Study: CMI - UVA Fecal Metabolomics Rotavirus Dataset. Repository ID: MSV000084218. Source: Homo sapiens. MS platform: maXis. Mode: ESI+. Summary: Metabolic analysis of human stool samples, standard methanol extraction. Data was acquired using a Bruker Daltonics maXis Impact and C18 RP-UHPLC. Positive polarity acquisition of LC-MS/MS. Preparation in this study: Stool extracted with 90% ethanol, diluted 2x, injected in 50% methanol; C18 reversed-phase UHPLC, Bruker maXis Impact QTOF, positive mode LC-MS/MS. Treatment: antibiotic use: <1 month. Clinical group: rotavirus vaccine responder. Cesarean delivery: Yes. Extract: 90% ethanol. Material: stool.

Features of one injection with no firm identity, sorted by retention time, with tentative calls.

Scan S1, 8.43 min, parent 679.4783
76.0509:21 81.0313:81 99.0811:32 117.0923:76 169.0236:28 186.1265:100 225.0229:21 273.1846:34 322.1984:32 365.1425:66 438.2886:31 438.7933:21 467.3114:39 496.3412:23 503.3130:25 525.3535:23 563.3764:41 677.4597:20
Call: Small ions: 99.0811 C6H11O+. No formula scored well. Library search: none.

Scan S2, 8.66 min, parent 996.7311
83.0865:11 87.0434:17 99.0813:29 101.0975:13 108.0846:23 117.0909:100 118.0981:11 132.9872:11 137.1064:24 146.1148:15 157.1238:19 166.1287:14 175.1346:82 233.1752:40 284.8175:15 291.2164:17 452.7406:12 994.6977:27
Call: Small ions: 118.0981 C4H12N3O+, 99.0813 C6H11O+. No formula scored well. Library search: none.

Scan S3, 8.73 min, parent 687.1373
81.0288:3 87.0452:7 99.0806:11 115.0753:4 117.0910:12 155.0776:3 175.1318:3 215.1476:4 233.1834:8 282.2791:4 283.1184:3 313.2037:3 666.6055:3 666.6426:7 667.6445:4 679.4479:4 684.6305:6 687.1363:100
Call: Small ions: 117.0910 C6H13O2+, 115.0753 C6H11O2+, 99.0806 C6H11O+. No formula scored well. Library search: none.
